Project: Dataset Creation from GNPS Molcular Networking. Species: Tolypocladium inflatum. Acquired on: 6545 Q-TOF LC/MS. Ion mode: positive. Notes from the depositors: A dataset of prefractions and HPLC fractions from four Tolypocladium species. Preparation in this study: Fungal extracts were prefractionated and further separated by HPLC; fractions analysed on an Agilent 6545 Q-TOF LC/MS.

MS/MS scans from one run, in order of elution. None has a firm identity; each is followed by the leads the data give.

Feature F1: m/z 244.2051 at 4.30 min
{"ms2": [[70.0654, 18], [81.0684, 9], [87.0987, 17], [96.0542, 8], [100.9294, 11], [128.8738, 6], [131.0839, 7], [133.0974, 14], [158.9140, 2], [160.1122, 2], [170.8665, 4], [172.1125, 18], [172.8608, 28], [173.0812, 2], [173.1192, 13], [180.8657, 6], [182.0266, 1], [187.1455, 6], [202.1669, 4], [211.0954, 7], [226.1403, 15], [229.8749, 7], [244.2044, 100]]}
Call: Ion formula probably C17H26N+. A better scan would help confirm this.

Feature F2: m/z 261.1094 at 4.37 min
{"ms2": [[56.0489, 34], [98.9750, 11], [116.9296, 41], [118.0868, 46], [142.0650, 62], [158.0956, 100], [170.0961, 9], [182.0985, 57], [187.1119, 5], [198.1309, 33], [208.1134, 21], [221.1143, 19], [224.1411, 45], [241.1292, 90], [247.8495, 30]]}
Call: Small ions: 170.0961 C12H12N+, 142.0650 C10H8N+.

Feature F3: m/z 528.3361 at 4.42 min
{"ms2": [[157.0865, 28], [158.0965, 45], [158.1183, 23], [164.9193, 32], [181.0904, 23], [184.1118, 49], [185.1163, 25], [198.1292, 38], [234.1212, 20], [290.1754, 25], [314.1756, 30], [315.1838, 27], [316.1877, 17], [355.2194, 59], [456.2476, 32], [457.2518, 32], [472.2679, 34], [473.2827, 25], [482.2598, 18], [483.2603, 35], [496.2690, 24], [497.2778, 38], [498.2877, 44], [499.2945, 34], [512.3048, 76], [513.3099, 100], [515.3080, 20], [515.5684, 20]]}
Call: Ion formula probably C37H42N3+. A better scan would help confirm this.

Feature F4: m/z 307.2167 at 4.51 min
{"ms2": [[54.9869, 15], [55.0169, 31], [65.0406, 16], [72.9370, 11], [77.0383, 64, "C6H5+"], [78.0425, 19], [79.0540, 31, "C6H7+"], [84.0812, 31, "C5H10N+"], [90.0452, 12], [91.0546, 100, "C7H7+"], [94.0647, 94, "C6H8N+"], [96.0702, 20], [105.0705, 29, "C8H9+"], [107.0691, 45], [115.0546, 19, "C9H7+ loss of C12H20N2"], [117.0695, 37, "C9H9+ loss of C12H18N2"], [118.0644, 34, "C8H8N+ loss of C13H19N"], [128.9446, 23], [132.0800, 17, "C9H10N+ loss of C12H17N"], [134.0961, 84, "C9H12N+ loss of C12H15N"], [135.0998, 25], [143.0737, 15, "C10H9N+•"], [144.0754, 37], [156.0799, 30, "C11H10N+ loss of C10H17N"], [158.0902, 19], [162.8976, 12], [181.0990, 16], [235.1195, 14]]}
Call: Ion formula probably C21H27N2+. A better scan would help confirm this. (p = 0.80)

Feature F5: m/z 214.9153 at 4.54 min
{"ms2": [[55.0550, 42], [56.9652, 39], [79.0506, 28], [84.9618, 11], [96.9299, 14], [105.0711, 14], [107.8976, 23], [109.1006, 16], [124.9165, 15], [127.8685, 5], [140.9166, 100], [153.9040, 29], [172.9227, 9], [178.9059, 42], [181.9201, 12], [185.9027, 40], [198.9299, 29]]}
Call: Likely inorganic or metal-containing ion. (p = 0.65)

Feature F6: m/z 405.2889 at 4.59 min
{"ms2": [[85.0646, 9, "C5H9O+"], [125.0585, 4], [174.1283, 100, "C12H16N+"], [296.1399, 4], [343.1210, 4], [347.2477, 14, "C24H31N2+ loss of C3H6O"], [348.2538, 5], [361.1584, 7]]}
Call: C27H37N2O+; most likely C27H36N2O as [M+H]+. No structure assigned. A better scan would help confirm this. (p = 0.73)

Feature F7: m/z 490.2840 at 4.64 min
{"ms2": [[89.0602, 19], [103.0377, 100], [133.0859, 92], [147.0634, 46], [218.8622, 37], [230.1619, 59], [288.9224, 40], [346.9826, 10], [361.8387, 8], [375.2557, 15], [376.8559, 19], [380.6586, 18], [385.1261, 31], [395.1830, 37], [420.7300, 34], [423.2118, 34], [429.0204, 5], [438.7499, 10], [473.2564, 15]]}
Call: Neutral losses: NH3 to 473.2564. Small ions: 133.0859 C6H13O3+. Possible markers: 133.0859 (polyethylene glycol unit).

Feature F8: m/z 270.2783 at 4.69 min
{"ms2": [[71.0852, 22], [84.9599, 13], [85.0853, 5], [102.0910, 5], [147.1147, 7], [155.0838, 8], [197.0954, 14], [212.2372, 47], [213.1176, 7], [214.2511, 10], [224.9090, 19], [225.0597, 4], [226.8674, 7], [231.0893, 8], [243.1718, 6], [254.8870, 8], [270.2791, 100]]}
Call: Ion formula probably C17H36NO+. A better scan would help confirm this.

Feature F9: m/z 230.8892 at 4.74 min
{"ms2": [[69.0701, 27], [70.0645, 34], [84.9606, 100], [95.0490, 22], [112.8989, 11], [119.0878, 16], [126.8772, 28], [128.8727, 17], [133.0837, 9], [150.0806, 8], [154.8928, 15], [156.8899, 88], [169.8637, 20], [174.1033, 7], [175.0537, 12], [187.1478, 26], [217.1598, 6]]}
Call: Likely inorganic or metal-containing ion. A better scan would help confirm this. (p = 0.78)

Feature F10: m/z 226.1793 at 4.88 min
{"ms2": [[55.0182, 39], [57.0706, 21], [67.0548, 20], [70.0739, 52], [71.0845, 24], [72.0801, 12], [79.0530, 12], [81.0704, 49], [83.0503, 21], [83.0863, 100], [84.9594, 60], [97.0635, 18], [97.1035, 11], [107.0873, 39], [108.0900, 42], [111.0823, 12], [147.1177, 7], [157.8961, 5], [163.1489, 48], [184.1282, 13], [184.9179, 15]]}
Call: Composition C13H24NO2+; not identified further. A better scan would help confirm this.

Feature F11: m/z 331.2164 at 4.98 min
{"ms2": [[56.0488, 14, "C3H6N+"], [68.9951, 12], [77.0381, 20, "C6H5+"], [79.0539, 21, "C6H7+"], [91.0538, 100, "C7H7+"], [94.0661, 25], [106.0644, 26, "C7H8N+"], [107.0478, 21], [115.0544, 34, "C9H7+"], [117.0688, 27, "C9H9+"], [118.0662, 22], [119.0737, 34, "C8H9N+•"], [134.0967, 76, "C9H12N+ loss of C14H15N"], [142.0790, 20], [158.0959, 29, "C11H12N+ loss of C12H15N"], [167.0732, 23, "C12H9N+•"], [170.0959, 50, "C12H12N+ loss of C11H15N"], [171.1030, 22, "C12H13N+•"], [172.0876, 12], [181.0905, 18], [182.0964, 64, "C13H12N+ loss of C10H15N"], [194.0920, 16], [195.1035, 26, "C14H13N+•"], [196.1124, 14, "C14H14N+ loss of C9H13N"], [208.1118, 46, "C15H14N+ loss of C8H13N"], [209.1187, 39, "C15H15N+•"], [222.1272, 89, "C16H16N+ loss of C7H11N"], [223.1324, 19]]}
Call: C23H27N2+; most likely C23H26N2 as [M+H]+. No structure assigned. A better scan would help confirm this. (p = 0.72)

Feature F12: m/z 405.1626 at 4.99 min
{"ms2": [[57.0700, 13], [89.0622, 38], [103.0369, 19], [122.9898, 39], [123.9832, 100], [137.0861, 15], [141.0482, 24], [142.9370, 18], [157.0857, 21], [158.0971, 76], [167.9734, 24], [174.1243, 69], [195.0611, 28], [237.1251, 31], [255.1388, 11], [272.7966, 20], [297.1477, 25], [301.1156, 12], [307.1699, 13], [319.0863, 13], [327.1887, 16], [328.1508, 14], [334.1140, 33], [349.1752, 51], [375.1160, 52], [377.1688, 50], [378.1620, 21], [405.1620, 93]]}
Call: Neutral losses: CO to 377.1688. Small ions: 157.0857 C8H13O3+, 57.0700 C4H9+.

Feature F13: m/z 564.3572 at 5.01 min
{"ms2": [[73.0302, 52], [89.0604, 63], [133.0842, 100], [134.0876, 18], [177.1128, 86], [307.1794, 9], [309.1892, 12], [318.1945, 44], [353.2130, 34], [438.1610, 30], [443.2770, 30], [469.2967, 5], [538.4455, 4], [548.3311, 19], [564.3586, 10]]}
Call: Ion formula probably C24H54NO13+.

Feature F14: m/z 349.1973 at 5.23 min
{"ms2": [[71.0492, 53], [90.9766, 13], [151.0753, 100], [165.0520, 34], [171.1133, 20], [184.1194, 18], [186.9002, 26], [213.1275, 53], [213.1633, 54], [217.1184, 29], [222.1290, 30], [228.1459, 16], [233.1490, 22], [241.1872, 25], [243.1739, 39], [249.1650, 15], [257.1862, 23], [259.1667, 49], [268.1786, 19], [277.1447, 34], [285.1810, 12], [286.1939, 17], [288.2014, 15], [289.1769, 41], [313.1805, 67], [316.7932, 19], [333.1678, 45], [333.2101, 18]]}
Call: Neutral losses: C2H4O2 to 289.1769, CH2O2 + H2O to 285.1810. Small ions: 151.0753 C9H11O2+, 71.0492 C4H7O+.

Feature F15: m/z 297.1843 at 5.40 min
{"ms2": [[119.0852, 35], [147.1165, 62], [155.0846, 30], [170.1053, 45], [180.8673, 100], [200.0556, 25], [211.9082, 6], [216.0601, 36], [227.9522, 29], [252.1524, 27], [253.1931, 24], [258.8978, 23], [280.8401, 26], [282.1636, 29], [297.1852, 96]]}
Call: Ion formula probably C20H25O2+. Another ion of the same compound would help confirm this.
